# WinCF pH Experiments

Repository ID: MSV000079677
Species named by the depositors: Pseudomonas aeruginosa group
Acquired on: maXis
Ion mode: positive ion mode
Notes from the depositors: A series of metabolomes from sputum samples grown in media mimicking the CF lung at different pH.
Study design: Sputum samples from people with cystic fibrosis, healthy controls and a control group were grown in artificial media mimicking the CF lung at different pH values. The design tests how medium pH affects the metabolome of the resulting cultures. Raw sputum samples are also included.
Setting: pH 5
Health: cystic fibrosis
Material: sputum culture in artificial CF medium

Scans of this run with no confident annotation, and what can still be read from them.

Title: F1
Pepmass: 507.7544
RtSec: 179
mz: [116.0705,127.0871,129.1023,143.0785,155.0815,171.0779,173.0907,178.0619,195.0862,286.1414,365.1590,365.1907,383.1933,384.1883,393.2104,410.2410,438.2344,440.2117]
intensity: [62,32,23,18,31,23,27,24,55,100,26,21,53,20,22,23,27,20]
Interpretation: Small ions: 127.0871 C6H11N2O+, 116.0705 C5H10NO2+.

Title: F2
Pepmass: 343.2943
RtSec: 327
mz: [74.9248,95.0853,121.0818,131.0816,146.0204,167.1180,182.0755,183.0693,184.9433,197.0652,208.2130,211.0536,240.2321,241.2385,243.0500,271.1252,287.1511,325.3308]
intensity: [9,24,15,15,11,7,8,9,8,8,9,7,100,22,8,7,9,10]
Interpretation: Best ion formula, uncertain: C19H39N2O3+. Likely class: Carboxylic acids and derivatives.
Peak formulas, by exact mass: m/z 95.0853 C7H11+; m/z 131.0816 C5H11N2O2+; m/z 167.1180 C9H15N2O+; m/z 240.2321 C15H30NO+

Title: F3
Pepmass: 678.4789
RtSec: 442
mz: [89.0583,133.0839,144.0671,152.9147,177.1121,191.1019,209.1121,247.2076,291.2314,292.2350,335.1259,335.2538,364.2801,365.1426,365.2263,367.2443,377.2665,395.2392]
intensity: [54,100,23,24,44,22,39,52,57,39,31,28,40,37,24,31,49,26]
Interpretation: Best ion formula, uncertain: C35H68NO11+. A better scan would help confirm this.

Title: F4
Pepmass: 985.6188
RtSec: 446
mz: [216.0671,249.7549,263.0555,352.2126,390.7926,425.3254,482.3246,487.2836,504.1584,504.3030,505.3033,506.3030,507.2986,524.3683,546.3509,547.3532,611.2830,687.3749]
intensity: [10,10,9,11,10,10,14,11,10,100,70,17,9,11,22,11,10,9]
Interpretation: Best ion formula, uncertain: C46H96N2NaO14P2+. A better scan would help confirm this.

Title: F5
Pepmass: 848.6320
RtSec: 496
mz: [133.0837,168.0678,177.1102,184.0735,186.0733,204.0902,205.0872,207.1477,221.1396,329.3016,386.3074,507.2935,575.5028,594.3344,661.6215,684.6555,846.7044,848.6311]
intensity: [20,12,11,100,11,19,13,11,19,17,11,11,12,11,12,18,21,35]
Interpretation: No confident match or formula.

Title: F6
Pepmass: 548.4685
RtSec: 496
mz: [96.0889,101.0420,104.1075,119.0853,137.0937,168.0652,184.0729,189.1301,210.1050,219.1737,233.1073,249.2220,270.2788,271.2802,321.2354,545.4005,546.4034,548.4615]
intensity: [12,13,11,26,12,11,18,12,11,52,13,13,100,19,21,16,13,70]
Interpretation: Small ions: 119.0853 C9H11+, 104.1075 C5H14NO+.

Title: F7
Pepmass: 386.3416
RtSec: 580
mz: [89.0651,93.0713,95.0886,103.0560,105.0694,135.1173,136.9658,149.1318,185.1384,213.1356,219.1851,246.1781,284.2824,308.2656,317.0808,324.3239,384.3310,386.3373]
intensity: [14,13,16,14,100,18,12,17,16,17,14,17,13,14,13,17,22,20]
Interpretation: Best ion formula, uncertain: C26H44NO+. Some main peaks are unassigned, so the spectrum may be mixed.

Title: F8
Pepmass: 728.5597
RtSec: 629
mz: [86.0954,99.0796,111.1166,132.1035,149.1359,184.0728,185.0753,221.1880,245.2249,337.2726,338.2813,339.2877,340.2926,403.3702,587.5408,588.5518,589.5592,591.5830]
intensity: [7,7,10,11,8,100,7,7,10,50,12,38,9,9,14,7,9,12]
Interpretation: Best ion formula, uncertain: C41H79NO7P+. Likely class: Glycerophospholipids.
Peak formulas, by exact mass: m/z 86.0954 C5H12N+; m/z 99.0796 C6H11O+; m/z 111.1166 C8H15+; m/z 245.2249 C18H29+; m/z 337.2726 C21H37O3+; m/z 338.2813 C17H41NO3P+; m/z 339.2877 C21H39O3+; m/z 587.5408 C39H71O3+

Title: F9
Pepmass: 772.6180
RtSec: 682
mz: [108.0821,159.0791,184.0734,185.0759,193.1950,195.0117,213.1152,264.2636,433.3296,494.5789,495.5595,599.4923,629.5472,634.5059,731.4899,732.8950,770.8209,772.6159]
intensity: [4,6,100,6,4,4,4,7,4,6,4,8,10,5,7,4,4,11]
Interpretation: Likely the lipid PC O-36:2 (C44H86NO7P, [M+H]+).
Peak formulas, by exact mass: m/z 193.1950 C14H25+; m/z 629.5472 C41H73O4+; m/z 772.6159 C44H87NO7P+ (precursor)

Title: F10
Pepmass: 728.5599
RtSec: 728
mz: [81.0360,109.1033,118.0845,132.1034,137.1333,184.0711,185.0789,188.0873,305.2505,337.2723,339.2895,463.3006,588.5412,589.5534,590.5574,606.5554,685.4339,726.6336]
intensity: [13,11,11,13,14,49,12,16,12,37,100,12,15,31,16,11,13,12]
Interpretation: Best ion formula, uncertain: C41H79NO7P+. A better scan would help confirm this.
Peak formulas, by exact mass: m/z 137.1333 C10H17+; m/z 337.2723 C21H37O3+; m/z 339.2895 C21H39O3+; m/z 589.5534 C39H73O3+

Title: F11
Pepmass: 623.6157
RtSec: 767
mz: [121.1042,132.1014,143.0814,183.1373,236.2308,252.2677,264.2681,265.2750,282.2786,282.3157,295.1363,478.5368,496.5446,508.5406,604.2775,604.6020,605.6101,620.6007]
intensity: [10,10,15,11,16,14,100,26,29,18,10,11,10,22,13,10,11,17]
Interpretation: A weak lead: Cer 40:1;O2, C40H79NO3, [M+H]+. The selected precursor is its M+1 isotope peak.
